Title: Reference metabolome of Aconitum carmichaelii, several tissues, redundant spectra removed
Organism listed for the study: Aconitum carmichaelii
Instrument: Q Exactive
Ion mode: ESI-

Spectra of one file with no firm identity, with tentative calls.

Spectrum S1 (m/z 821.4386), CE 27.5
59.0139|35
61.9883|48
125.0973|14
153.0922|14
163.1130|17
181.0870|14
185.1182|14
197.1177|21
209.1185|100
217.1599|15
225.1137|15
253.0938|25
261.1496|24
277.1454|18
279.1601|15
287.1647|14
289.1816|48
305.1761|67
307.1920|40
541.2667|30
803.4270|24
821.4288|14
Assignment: Precursor loses H2O to 803.4270. By mass alone: 163.1130 C11H15O-, 125.0973 C8H13O-, 59.0139 C2H3O2-. No formula scored well. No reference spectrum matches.

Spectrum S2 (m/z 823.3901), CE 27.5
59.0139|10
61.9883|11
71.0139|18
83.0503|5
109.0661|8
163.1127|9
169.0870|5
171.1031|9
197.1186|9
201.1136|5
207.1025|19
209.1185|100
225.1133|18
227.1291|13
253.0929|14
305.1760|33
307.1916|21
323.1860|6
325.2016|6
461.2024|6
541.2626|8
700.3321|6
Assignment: By mass alone: 171.1031 C9H15O3-, 109.0661 C7H9O-, 83.0503 C5H7O-, 71.0139 C3H3O2-, 59.0139 C2H3O2-. No formula scored well. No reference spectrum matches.

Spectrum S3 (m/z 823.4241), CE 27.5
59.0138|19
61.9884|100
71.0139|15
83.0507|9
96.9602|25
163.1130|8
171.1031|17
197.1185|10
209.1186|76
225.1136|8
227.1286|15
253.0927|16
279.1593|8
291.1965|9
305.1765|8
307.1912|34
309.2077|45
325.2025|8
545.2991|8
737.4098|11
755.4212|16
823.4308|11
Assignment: By mass alone: 171.1031 C9H15O3-, 163.1130 C11H15O-, 83.0507 C5H7O-, 71.0139 C3H3O2-, 59.0138 C2H3O2-. No formula scored well. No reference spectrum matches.

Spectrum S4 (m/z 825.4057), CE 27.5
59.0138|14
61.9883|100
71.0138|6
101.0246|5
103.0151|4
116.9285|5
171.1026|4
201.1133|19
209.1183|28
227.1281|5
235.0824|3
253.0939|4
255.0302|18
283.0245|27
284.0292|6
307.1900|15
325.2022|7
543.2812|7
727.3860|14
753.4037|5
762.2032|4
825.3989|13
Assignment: By mass alone: 71.0138 C3H3O2-, 59.0138 C2H3O2-. No formula scored well. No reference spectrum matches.

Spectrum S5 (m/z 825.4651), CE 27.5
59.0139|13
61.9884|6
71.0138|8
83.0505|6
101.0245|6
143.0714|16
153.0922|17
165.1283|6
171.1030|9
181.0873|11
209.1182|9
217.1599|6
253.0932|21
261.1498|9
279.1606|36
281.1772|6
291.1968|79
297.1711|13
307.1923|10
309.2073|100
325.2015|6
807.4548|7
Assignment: Tentative composition C43H69O15-. (p = 0.69).
Peak formulas, by exact mass: m/z 59.0139 C2H3O2-; m/z 71.0138 C3H3O2-; m/z 83.0505 C5H7O-; m/z 101.0245 C4H5O3-; m/z 143.0714 C7H11O3-; m/z 153.0922 C9H13O2-; m/z 165.1283 C11H17O-; m/z 171.1030 C9H15O3-; m/z 181.0873 C10H13O3-; m/z 209.1182 C12H17O3-; m/z 217.1599 C15H21O-; m/z 253.0932 C9H17O8-; m/z 261.1498 C16H21O3-; m/z 279.1606 C16H23O4-; m/z 281.1772 C16H25O4-; m/z 291.1968 C18H27O3-; m/z 297.1711 C16H25O5-; m/z 307.1923 C18H27O4-; m/z 309.2073 C18H29O4-; m/z 325.2015 C18H29O5-; m/z 807.4548 C43H67O14- loss of H2O
Possible structures (probability): Saikosaponin A, CC1OC(OC2CCC3(C)C(CCC4(C)C3C=CC35OCC6(CCC(C)(C)CC63)C(O)CC45C)C2(C)CO)C(O)C(OC2OC(CO)C(O)C(O)C2O)C1O as [M+HCOO]- 0.08; Astragaloside II, CC(=O)OC1C(OC2CCC34CC35CCC3(C)C(C6(C)CCC(C(C)(C)O)O6)C(O)CC3(C)C5CC(OC3OC(CO)C(O)C(O)C3O)C4C2(C)C)OCC(O)C1O as [M-H]- 0.03; Saikosaponin b2, CC1OC(OC2CCC3(C)C(CCC4(C)C3C=CC3=C5CC(C)(C)CCC5(CO)C(O)CC34C)C2(C)CO)C(O)C(OC2OC(CO)C(O)C(O)C2O)C1O as [M+HCOO]- 0.03; none of these 0.86

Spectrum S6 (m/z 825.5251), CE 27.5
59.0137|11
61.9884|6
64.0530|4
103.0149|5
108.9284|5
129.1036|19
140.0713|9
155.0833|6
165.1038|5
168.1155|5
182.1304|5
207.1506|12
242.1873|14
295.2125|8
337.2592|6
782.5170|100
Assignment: By mass alone: 155.0833 C7H11N2O2-, 129.1036 C6H13N2O-, 59.0137 C2H3O2-. No formula scored well. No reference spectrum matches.

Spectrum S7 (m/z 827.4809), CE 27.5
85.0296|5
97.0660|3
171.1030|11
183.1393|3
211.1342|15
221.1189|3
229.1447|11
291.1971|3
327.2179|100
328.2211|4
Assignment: By mass alone: 171.1030 C9H15O3-, 85.0296 C4H5O2-. No formula scored well. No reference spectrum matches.

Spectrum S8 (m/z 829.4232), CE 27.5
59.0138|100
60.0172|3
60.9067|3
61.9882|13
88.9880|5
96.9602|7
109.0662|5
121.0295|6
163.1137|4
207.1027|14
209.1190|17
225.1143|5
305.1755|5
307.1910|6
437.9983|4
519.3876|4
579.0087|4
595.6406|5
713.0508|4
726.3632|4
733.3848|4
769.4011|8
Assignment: Tentative composition C41H65O17-. (p = 0.64).
Peak formulas, by exact mass: m/z 59.0138 C2H3O2-; m/z 88.9880 C2HO4-; m/z 109.0662 C7H9O-; m/z 121.0295 C7H5O2-; m/z 163.1137 C11H15O-; m/z 207.1027 C12H15O3-; m/z 209.1190 C12H17O3-; m/z 225.1143 C12H17O4-; m/z 305.1755 C18H25O4-; m/z 307.1910 C18H27O4-; m/z 769.4011 C39H61O15- loss of C2H4O2

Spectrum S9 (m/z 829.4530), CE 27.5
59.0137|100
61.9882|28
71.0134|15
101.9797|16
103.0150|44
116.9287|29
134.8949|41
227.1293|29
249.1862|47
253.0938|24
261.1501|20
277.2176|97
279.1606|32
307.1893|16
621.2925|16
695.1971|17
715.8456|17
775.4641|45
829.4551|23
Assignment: By mass alone: 71.0134 C3H3O2-, 59.0137 C2H3O2-. No formula scored well. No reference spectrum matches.

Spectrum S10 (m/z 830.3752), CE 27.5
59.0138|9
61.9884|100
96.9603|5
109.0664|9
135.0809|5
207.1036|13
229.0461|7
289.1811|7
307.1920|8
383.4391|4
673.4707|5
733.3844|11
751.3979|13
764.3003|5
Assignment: By mass alone: 109.0664 C7H9O-, 59.0138 C2H3O2-. No formula scored well. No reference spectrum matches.

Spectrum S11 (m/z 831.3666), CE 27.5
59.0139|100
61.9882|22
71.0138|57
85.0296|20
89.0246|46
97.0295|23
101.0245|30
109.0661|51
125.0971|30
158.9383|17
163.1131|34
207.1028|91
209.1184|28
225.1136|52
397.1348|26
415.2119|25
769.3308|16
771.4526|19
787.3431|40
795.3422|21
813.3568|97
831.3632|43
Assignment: Precursor loses H2O to 813.3568. By mass alone: 163.1131 C11H15O-, 125.0971 C8H13O-, 109.0661 C7H9O-, 101.0245 C4H5O3-, 97.0295 C5H5O2-, 89.0246 C3H5O3-, 85.0296 C4H5O2-, 71.0138 C3H3O2-, 59.0139 C2H3O2-. Commonly read as 89.0246 (lactate), though other structures fit. No formula scored well. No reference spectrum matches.

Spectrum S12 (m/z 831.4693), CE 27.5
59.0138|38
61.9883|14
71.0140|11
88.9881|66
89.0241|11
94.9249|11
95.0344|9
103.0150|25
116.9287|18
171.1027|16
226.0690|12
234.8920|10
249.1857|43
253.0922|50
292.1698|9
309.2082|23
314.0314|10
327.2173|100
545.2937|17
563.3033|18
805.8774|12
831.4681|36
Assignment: By mass alone: 171.1027 C9H15O3-, 89.0241 C3H5O3-, 71.0140 C3H3O2-, 59.0138 C2H3O2-. No formula scored well. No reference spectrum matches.

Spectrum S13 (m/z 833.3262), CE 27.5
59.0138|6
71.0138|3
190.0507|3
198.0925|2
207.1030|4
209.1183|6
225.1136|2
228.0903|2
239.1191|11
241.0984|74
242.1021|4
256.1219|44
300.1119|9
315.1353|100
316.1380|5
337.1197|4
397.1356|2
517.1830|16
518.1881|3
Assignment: Tentative composition C42H49N4O14-. (p = 0.73).
Peak formulas, by exact mass: m/z 59.0138 C2H3O2-; m/z 207.1030 C12H15O3-; m/z 209.1183 C12H17O3-; m/z 239.1191 C15H15N2O-; m/z 241.0984 C14H13N2O2-; m/z 256.1219 C15H16N2O2-•; m/z 315.1353 C17H19N2O4-; m/z 517.1830 C25H29N2O10-

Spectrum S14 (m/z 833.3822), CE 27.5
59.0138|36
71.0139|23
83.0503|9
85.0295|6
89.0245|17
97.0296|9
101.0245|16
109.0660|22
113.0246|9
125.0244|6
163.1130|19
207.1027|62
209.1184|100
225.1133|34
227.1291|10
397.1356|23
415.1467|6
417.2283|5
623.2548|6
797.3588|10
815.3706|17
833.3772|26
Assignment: Tentative composition C39H61O19-. (p = 0.56).
Peak formulas, by exact mass: m/z 59.0138 C2H3O2-; m/z 71.0139 C3H3O2-; m/z 83.0503 C5H7O-; m/z 85.0295 C4H5O2-; m/z 89.0245 C3H5O3-; m/z 97.0296 C5H5O2-; m/z 101.0245 C4H5O3-; m/z 109.0660 C7H9O-; m/z 113.0246 C5H5O3-; m/z 125.0244 C6H5O3-; m/z 163.1130 C11H15O-; m/z 207.1027 C12H15O3-; m/z 209.1184 C12H17O3-; m/z 225.1133 C12H17O4-; m/z 227.1291 C12H19O4-; m/z 397.1356 C15H25O12-; m/z 415.1467 C15H27O13-; m/z 417.2283 C24H33O6-; m/z 623.2548 C27H43O16-; m/z 797.3588 C39H57O17- loss of 2 H2O; m/z 815.3706 C39H59O18- loss of H2O; m/z 833.3772 C39H61O19- (precursor)

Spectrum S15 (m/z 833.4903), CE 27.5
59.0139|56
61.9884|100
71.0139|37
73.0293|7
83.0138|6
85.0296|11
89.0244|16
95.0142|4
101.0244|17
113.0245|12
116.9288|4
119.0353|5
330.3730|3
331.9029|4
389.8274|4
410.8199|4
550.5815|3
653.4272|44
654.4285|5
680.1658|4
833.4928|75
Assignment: Precursor loses C6H12O6 to 653.4272. By mass alone: 113.0245 C5H5O3-, 101.0244 C4H5O3-, 89.0244 C3H5O3-, 85.0296 C4H5O2-, 83.0138 C4H3O2-, 73.0293 C3H5O2-, 71.0139 C3H3O2-, 59.0139 C2H3O2-. Commonly read as 89.0244 (lactate), though other structures fit. No formula scored well. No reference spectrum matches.

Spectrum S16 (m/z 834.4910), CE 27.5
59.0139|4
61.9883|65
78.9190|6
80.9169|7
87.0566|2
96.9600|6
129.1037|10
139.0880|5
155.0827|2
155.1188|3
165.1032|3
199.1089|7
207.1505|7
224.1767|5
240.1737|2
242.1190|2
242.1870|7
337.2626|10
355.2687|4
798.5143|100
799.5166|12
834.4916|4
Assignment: Precursor loses HCl to 798.5143. By mass alone: 129.1037 C6H13N2O-. No formula scored well. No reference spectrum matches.

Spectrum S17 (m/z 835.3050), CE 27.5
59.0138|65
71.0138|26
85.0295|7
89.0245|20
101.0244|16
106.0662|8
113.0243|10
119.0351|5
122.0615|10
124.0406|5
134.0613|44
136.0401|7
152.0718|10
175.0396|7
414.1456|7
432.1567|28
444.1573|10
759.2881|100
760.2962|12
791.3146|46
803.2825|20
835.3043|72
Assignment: Precursor loses CH4O to 803.2825, CO2 to 791.3146. By mass alone: 152.0718 C8H10NO2-, 122.0615 C7H8NO-, 113.0243 C5H5O3-, 106.0662 C7H8N-, 101.0244 C4H5O3-, 89.0245 C3H5O3-, 85.0295 C4H5O2-, 71.0138 C3H3O2-, 59.0138 C2H3O2-. Commonly read as 89.0245 (lactate), though other structures fit. No formula scored well. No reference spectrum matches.

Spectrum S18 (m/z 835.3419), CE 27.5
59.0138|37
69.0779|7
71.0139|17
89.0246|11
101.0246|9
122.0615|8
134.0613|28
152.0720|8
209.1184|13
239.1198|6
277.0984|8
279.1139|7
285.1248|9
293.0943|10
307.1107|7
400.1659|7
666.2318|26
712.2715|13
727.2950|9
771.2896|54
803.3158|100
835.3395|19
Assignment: Tentative composition C42H51N4O14-. (p = 0.81).
Peak formulas, by exact mass: m/z 59.0138 C2H3O2-; m/z 71.0139 C3H3O2-; m/z 89.0246 C3H5O3-; m/z 101.0246 C4H5O3-; m/z 122.0615 C7H8NO-; m/z 134.0613 C8H8NO-; m/z 152.0720 C8H10NO2-; m/z 209.1184 C12H17O3-; m/z 239.1198 C15H15N2O-; m/z 277.0984 C17H13N2O2-; m/z 279.1139 C17H15N2O2-; m/z 285.1248 C16H17N2O3-; m/z 307.1107 C6H19N4O10-; m/z 400.1659 C24H22N3O3-; m/z 666.2318 C33H36N3O12-; m/z 712.2715 C35H42N3O13-; m/z 727.2950 C38H47O14-; m/z 771.2896 C40H43N4O12- loss of C2H8O2; m/z 803.3158 C41H47N4O13- loss of CH4O; m/z 835.3395 C42H51N4O14- (precursor)

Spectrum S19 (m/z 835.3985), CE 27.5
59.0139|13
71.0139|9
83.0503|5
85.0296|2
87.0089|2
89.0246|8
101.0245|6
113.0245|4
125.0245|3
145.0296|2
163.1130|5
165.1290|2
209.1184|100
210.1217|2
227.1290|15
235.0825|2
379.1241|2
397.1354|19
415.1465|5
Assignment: By mass alone: 101.0245 C4H5O3-, 89.0246 C3H5O3-, 83.0503 C5H7O-, 71.0139 C3H3O2-, 59.0139 C2H3O2-. No formula scored well. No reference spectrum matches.

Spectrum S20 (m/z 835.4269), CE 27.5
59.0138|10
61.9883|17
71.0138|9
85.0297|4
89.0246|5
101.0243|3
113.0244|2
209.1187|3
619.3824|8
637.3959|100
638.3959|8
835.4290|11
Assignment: By mass alone: 71.0138 C3H3O2-, 59.0138 C2H3O2-. No formula scored well. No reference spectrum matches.

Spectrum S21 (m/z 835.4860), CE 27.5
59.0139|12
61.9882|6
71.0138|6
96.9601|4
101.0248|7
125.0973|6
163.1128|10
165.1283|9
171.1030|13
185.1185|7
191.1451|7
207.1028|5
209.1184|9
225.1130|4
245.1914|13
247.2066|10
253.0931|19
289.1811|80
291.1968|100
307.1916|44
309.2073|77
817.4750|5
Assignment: By mass alone: 171.1030 C9H15O3-, 125.0973 C8H13O-, 101.0248 C4H5O3-, 71.0138 C3H3O2-, 59.0139 C2H3O2-. No formula scored well. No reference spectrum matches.

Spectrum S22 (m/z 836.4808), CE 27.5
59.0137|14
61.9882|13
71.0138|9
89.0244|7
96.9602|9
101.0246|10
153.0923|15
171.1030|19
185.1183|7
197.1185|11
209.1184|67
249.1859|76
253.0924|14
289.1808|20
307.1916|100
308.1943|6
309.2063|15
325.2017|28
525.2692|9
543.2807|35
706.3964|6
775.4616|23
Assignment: Tentative composition C44H70NO14-. (p = 0.51).
Peak formulas, by exact mass: m/z 59.0137 C2H3O2-; m/z 71.0138 C3H3O2-; m/z 89.0244 C3H5O3-; m/z 101.0246 C4H5O3-; m/z 153.0923 C9H13O2-; m/z 171.1030 C9H15O3-; m/z 185.1183 C10H17O3-; m/z 197.1185 C11H17O3-; m/z 209.1184 C12H17O3-; m/z 249.1859 C16H25O2-; m/z 253.0924 C9H17O8-; m/z 289.1808 C18H25O3-; m/z 307.1916 C18H27O4-; m/z 309.2063 C18H29O4-; m/z 325.2017 C18H29O5-; m/z 525.2692 C27H41O10-; m/z 543.2807 C27H43O11-; m/z 706.3964 C41H56NO9-; m/z 775.4616 C43H67O12- loss of CH3NO2
